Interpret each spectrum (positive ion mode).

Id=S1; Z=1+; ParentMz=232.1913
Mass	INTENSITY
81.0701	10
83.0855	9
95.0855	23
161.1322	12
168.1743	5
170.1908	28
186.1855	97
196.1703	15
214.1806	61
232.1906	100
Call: Ion C12H26NO3+, likely [M+H]+ of C12H25NO3; structure open. A better scan would help confirm this. (p = 0.86). RT = 2.4 min.
Candidates for C12H25NO3 [M+H]+, with the chance of each: 2-amino-3-hydroxydodecanoic acid, CCCCCCCCCC(O)C(N)C(=O)O: 35%; 2-amino-12-hydroxydodecanoic acid, NC(CCCCCCCCCCO)C(=O)O: 5%; none of these: 60%
Assigned peaks: 232.1906 = precursor; 214.1806 = C12H24NO2+ (H2O lost); 196.1703 = C12H22NO+ (2 H2O lost); 186.1855 = C11H24NO+ (CH2O2 lost); 170.1908 = C11H24N+ (CH2O3 lost); 168.1743 = C11H22N+ (CH2O2 + H2O lost); 161.1322 = C12H17+ (H9NO3 lost); 95.0855 = C7H11+; 83.0855 = C6H11+; 81.0701 = C6H9+

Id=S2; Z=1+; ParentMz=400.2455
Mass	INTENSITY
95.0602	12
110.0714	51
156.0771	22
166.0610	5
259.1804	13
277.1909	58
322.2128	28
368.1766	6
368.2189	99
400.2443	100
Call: Ion formula probably C19H34N3O6+. (p = 0.51). RT = 2.2 min.
Assigned peaks: 400.2443 = precursor; 368.2189 = C18H30N3O5+ (CH4O lost); 322.2128 = C17H28N3O3+ (C2H6O3 lost); 277.1909 = C16H25N2O2+; 259.1804 = C16H23N2O+; 166.0610 = C7H8N3O2+; 156.0771 = C6H10N3O2+; 110.0714 = C5H8N3+; 95.0602 = C5H7N2+

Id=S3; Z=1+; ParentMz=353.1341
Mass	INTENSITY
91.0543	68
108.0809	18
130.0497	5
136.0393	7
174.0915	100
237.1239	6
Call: Ranked ion formulas (unconfirmed): C16H21N2O7+ (89% of fragment height). The first would be C16H20N2O7 as [M+H]+. Assuming C16H21N2O7+: assigned ions: 237.1239 C12H17N2O3+, 174.0915 C11H12NO+, 136.0393 C7H6NO2+, 130.0497 C5H8NO3+, 108.0809 C7H10N+, 91.0543 C7H7+. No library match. RT = 2.1 min

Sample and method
Sample origin: Cucumis melo and Bacillus subtilis
Acquired on: Q Exactive
Preparation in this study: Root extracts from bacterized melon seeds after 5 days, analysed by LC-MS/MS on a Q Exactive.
Run details: time: 5 days; material: seed root; setting: root position: inicio
Dataset: Bacterized roots 3
Tags: bacterial interactions
